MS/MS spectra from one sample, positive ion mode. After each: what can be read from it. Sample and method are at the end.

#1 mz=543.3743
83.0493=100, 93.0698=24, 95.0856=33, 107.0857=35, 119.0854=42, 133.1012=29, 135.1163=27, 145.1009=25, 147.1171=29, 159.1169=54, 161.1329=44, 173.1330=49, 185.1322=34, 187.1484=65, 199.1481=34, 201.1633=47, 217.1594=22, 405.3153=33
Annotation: Small ions: 173.1330 C13H17+, 161.1329 C12H17+, 159.1169 C12H15+, 147.1171 C11H15+, 145.1009 C11H13+, 135.1163 C10H15+, 133.1012 C10H13+, 119.0854 C9H11+, 107.0857 C8H11+, 95.0856 C7H11+, 93.0698 C7H9+. No confident formula. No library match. Retention 3.4 min.

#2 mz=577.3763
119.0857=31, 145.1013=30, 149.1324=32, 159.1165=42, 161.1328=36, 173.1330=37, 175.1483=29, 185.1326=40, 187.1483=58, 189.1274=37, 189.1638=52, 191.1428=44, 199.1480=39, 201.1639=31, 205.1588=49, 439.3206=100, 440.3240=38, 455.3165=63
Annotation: Small ions: 173.1330 C13H17+, 161.1328 C12H17+, 159.1165 C12H15+, 149.1324 C11H17+, 145.1013 C11H13+, 119.0857 C9H11+. Ranked ion formulas (unconfirmed): C33H53O8+, score 0.22. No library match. Retention 3.5 min.

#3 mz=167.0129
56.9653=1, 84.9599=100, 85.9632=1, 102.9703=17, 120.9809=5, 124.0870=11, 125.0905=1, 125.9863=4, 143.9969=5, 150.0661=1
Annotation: Likely inorganic or metal-containing ion. Confidence 0.80. Retention 3.4 min.

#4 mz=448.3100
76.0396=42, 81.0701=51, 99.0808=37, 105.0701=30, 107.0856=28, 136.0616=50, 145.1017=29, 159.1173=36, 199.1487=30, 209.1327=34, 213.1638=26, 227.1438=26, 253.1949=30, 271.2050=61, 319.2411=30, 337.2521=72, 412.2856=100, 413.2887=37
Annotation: Small ions: 159.1173 C12H15+, 145.1017 C11H13+, 107.0856 C8H11+, 105.0701 C8H9+, 81.0701 C6H9+, 76.0396 C2H6NO2+. No confident formula. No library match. Retention 3.5 min.

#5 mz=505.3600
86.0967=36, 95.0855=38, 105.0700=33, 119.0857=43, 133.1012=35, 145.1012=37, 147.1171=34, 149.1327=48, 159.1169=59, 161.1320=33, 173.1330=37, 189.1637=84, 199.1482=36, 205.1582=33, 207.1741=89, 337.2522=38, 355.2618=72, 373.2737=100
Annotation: Small ions: 173.1330 C13H17+, 161.1320 C12H17+, 159.1169 C12H15+, 149.1327 C11H17+, 147.1171 C11H15+, 145.1012 C11H13+, 133.1012 C10H13+, 119.0857 C9H11+, 105.0700 C8H9+, 95.0855 C7H11+, 86.0967 C5H12N+. No confident formula. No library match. Retention 3.4 min.

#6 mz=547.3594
76.0396=9, 107.0855=3 C8H11+, 109.1015=3 C8H13+, 119.0857=2 C9H11+, 140.0684=6, 148.0041=3, 158.0819=3, 209.1323=5 C16H17+, 213.1635=3 C16H21+, 243.1746=2 C17H23O+, 319.2427=7, 337.2516=11 C24H33O+, 338.2561=2, 412.2870=12, 413.2945=5, 430.2956=16, 431.3009=3, 547.3611=100 C32H51O7+ precursor
Annotation: Ion formula probably C32H51O7+. This scan alone may not settle the call. Confidence 0.51. Retention 3.5 min.

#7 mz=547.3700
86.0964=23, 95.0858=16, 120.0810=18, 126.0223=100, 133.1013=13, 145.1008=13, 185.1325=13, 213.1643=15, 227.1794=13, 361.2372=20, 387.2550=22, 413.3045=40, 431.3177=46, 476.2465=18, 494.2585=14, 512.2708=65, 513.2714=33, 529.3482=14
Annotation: Small ions: 145.1008 C11H13+, 133.1013 C10H13+, 120.0810 C8H10N+, 95.0858 C7H11+, 86.0964 C5H12N+. No confident formula. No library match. Retention 3.4 min.

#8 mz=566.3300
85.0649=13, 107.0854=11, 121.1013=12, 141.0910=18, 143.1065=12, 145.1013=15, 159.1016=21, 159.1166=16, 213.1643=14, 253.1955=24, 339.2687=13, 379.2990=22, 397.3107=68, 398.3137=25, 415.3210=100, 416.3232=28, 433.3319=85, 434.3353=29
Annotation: Small ions: 159.1166 C12H15+, 145.1013 C11H13+, 121.1013 C9H13+, 107.0854 C8H11+. No confident formula. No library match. Retention 3.5 min.

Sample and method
Species: Mus musculus
Mass spectrometer: Q Exactive
Preparation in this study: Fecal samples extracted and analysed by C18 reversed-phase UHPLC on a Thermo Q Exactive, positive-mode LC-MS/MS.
This injection: treatment: sleep disruption; method: C18 RP UHPLC, Q Exactive, positive mode; time: day 4 of sleep disruption; material: feces; strain: C57BL/6N; medium: high-fat diet; latitude and longitude as deposited: 42.06 N, 87.67 W
Title: ONR MouseStudy
